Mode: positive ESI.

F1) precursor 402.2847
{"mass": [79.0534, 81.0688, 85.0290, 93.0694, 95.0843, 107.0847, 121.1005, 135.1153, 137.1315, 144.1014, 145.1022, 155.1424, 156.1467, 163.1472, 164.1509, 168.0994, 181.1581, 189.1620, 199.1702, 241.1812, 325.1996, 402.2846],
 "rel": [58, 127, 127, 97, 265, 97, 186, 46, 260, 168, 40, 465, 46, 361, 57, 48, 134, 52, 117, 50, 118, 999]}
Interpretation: Likely formula C21H39NO6 ([M+H]+, ion C21H40NO6+). Observed at 4.5 min.
Peak assignments: 79.0534: C6H7+; 81.0688: C6H9+; 85.0290: C4H5O2+; 93.0694: C7H9+; 95.0843: C7H11+; 107.0847: C8H11+; 121.1005: C9H13+; 135.1153: C10H15+; 137.1315: C10H17+; 144.1014: C7H14NO2+; 155.1424: C10H19O+; 163.1472: C12H19+; 181.1581: C12H21O+; 189.1620: C14H21+; 325.1996: C18H29O5+ (C3H11NO lost); 402.2846: precursor

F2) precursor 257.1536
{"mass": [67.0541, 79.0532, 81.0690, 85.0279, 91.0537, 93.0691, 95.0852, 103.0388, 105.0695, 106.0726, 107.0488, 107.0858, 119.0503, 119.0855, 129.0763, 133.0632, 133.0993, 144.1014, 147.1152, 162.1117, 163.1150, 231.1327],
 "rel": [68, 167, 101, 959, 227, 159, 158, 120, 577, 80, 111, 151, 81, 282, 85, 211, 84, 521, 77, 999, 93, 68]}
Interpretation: Low-mass fragments fit 119.0855 C9H11+, 107.0858 C8H11+, 105.0695 C8H9+, 95.0852 C7H11+, 93.0691 C7H9+, 91.0537 C7H7+, 85.0279 C4H5O2+, 81.0690 C6H9+, 79.0532 C6H7+, 67.0541 C5H7+. Observed at 4.6 min.

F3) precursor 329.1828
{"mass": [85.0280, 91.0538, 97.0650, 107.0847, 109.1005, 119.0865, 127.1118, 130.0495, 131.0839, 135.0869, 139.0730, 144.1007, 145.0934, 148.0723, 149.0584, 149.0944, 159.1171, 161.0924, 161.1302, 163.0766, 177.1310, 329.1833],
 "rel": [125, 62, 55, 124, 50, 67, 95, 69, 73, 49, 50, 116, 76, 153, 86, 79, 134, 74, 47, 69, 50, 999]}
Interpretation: Tentative composition C17H26N2NaO3+. This scan alone may not settle the call. Observed at 4.3 min.
Peak assignments: 85.0280: C4H5O2+; 91.0538: C7H7+; 97.0650: C6H9O+; 107.0847: C8H11+; 109.1005: C8H13+; 127.1118: C8H15O+; 130.0495: C5H8NO3+; 131.0839: C10H11+; 139.0730: C6H12NaO2+; 144.1007: C7H14NO2+; 148.0723: C7H11NNaO+; 149.0584: C9H9O2+; 149.0944: C10H13O+; 161.0924: C9H14NaO+; 161.1302: C12H17+

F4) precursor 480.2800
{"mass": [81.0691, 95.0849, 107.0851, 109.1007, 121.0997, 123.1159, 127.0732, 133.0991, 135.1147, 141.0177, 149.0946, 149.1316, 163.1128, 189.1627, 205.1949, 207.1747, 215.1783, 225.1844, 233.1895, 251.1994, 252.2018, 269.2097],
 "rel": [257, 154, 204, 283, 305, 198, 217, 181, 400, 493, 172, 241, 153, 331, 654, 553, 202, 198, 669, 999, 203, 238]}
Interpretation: Likely formula C22H38O10 ([M+NH4]+, ion C22H42NO10+). Observed at 4.6 min.
Peak assignments: 81.0691: C6H9+; 95.0849: C7H11+; 107.0851: C8H11+; 109.1007: C8H13+; 121.0997: C9H13+; 123.1159: C9H15+; 133.0991: C10H13+; 135.1147: C10H15+; 141.0177: C6H5O4+; 149.0946: C10H13O+; 149.1316: C11H17+; 189.1627: C14H21+; 205.1949: C15H25+; 215.1783: C16H23+; 225.1844: C14H25O2+; 233.1895: C16H25O+; 251.1994: C16H27O2+; 269.2097: C16H29O3+

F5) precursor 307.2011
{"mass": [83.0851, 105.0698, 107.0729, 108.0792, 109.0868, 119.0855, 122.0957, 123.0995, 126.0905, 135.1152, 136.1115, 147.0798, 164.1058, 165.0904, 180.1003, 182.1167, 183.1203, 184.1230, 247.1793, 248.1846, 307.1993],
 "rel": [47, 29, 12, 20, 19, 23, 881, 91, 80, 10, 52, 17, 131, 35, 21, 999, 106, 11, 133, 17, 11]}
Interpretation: Tentative composition C17H27N2O3+. Observed at 4.3 min.
Peak assignments: 83.0851: C6H11+; 122.0957: C8H12N+; 126.0905: C7H12NO+; 136.1115: C9H14N+; 164.1058: C10H14NO+; 182.1167: C10H16NO2+; 247.1793: C15H23N2O+ (C2H4O2 lost); 307.1993: precursor

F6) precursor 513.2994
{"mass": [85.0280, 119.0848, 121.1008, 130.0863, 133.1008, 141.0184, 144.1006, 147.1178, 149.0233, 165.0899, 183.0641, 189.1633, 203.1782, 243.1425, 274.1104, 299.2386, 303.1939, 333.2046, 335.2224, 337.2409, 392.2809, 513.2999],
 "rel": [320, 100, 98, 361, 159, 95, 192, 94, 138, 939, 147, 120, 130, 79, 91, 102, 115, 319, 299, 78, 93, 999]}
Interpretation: Low-mass fragments fit 141.0184 C6H5O4+, 133.1008 C10H13+, 130.0863 C6H12NO2+, 121.1008 C9H13+, 119.0848 C9H11+, 85.0280 C4H5O2+. Observed at 4.6 min.

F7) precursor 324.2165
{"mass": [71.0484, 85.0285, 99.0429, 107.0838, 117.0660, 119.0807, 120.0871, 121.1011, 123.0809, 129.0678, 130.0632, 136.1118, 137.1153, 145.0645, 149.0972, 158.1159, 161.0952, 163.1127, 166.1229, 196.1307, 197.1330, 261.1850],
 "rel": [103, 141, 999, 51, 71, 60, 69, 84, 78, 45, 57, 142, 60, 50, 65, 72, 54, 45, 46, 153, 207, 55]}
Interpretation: Tentative composition C18H30NO4+. Observed at 4.5 min.
Peak assignments: 71.0484: C4H7O+; 85.0285: C4H5O2+; 99.0429: C5H7O2+; 107.0838: C8H11+; 121.1011: C9H13+; 129.0678: C10H9+; 130.0632: C9H8N+; 136.1118: C9H14N+; 145.0645: C10H9O+; 158.1159: C8H16NO2+; 161.0952: C11H13O+; 196.1307: C11H18NO2+; 261.1850: C17H25O2+ (CH5NO2 lost)

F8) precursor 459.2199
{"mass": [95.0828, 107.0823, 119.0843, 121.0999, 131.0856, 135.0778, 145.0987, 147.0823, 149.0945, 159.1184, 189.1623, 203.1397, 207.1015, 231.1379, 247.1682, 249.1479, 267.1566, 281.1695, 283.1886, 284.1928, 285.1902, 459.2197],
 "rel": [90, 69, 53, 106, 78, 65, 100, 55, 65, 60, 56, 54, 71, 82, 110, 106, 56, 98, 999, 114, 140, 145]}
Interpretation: Tentative composition C20H36NaO10+. This scan alone may not settle the call. Observed at 4.5 min.
Peak assignments: 119.0843: C9H11+; 121.0999: C9H13+; 131.0856: C10H11+; 135.0778: C7H12NaO+; 149.0945: C10H13O+; 189.1623: C14H21+; 203.1397: C12H20NaO+; 207.1015: C12H15O3+; 231.1379: C15H19O2+; 247.1682: C16H23O2+; 249.1479: C15H21O3+; 281.1695: C14H26NaO4+; 283.1886: C16H27O4+; 459.2197: precursor

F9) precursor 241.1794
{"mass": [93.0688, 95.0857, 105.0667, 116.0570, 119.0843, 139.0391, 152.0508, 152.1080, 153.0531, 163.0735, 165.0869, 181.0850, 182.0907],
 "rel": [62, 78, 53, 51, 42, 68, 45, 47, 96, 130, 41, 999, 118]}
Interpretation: Low-mass fragments fit 95.0857 C7H11+, 93.0688 C7H9+. Observed at 4.6 min.

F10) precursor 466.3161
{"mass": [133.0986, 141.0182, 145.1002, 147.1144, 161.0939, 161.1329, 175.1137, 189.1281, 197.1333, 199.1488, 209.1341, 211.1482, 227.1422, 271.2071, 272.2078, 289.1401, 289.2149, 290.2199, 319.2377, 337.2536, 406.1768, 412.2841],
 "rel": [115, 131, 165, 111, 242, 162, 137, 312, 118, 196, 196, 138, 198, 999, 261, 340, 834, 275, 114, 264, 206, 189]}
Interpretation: Tentative composition C26H44NO6+. This scan alone may not settle the call. Observed at 4.4 min.

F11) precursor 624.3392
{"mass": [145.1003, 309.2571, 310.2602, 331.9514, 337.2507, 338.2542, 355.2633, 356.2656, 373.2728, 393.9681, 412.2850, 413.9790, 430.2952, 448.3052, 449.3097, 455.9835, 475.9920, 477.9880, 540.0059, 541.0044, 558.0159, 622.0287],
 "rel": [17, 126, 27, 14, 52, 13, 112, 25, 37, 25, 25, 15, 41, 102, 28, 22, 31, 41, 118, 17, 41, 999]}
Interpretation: Tentative composition C32H50NO11+. This scan alone may not settle the call. Much of the strong signal is not assigned to this ion. Observed at 4.5 min.

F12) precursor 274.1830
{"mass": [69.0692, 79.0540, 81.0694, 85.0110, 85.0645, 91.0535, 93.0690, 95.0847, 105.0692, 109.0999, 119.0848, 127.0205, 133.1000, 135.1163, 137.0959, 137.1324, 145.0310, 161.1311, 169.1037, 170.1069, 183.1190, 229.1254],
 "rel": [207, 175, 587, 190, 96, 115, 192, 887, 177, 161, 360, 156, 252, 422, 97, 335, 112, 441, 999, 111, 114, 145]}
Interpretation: Tentative composition C14H28NO2S+. Observed at 4.7 min.
Peak assignments: 69.0692: C5H9+; 79.0540: C6H7+; 81.0694: C6H9+; 85.0110: C4H5S+; 85.0645: C5H9O+; 91.0535: C7H7+; 93.0690: C7H9+; 95.0847: C7H11+; 105.0692: C8H9+; 109.0999: C8H13+; 119.0848: C9H11+; 127.0205: C6H7OS+; 133.1000: C10H13+; 135.1163: C10H15+; 137.0959: C9H13O+; 137.1324: C10H17+; 145.0310: C6H9O2S+; 161.1311: C12H17+; 169.1037: C10H17S+; 183.1190: C11H19S+ (C3H9NO2 lost); 229.1254: C12H21O2S+ (C2H7N lost)

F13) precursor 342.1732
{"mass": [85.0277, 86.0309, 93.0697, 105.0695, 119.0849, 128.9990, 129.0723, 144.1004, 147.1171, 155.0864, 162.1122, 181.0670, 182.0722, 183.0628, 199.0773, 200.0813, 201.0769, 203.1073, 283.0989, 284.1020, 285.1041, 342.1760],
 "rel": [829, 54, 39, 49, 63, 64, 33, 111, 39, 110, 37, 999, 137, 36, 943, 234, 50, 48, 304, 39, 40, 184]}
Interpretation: Mass differences fit C3H9N to 283.0989. Ranked ion formulas (unconfirmed): C17H28NO4S+ (score 0.61, explains 75%). The first would be C17H27NO4S as [M+H]+. Assuming C17H28NO4S+: fragments: 283.0989 C14H19O4S+, 203.1073 C10H19O2S+, 199.0773 C10H15O2S+, 181.0670 C10H13OS+, 144.1004 C7H14NO2+, 128.9990 C5H5O2S+, 119.0849 C9H11+, 105.0695 C8H9+, 85.0277 C4H5O2+. Observed at 4.6 min.

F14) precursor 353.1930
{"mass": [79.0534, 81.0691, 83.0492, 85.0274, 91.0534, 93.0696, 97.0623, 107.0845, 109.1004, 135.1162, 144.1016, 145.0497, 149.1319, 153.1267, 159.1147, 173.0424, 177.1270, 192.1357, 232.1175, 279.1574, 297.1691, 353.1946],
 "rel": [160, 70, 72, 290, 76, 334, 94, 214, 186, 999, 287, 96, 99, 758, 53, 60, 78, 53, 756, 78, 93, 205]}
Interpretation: Tentative composition C17H30NaO6+. This spectrum alone may not be enough to confirm it. Observed at 4.5 min.
Peak assignments: 79.0534: C6H7+; 81.0691: C6H9+; 83.0492: C5H7O+; 85.0274: C4H5O2+; 91.0534: C7H7+; 93.0696: C7H9+; 97.0623: C4H10NaO+; 107.0845: C8H11+; 109.1004: C8H13+; 135.1162: C10H15+; 145.0497: C6H9O4+; 149.1319: C11H17+; 153.1267: C10H17O+; 159.1147: C12H15+; 173.0424: C7H9O5+; 177.1270: C12H17O+; 279.1574: C16H23O4+ (CH7NaO2 lost); 297.1691: C16H25O5+ (CH5NaO lost); 353.1946: precursor

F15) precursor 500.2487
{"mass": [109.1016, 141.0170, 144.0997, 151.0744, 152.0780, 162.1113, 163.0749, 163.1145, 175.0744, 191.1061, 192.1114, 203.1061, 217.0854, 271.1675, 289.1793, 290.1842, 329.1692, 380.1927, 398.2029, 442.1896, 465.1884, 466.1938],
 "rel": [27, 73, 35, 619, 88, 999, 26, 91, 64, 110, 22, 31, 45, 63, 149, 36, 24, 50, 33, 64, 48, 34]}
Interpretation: The ion is C24H38NO10+. This scan alone may not settle the call. Observed at 4.5 min.
Peak assignments: 141.0170: C6H5O4+; 151.0744: C9H11O2+; 162.1113: C7H16NO3+; 175.0744: C11H11O2+; 191.1061: C12H15O2+; 217.0854: C13H13O3+; 271.1675: C18H23O2+; 289.1793: C18H25O3+

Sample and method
Species: Homo sapiens
Acquired on: maXis
Material: urine
Treatment: flash freeze
Data set: Urine Storage Study 5.16.22
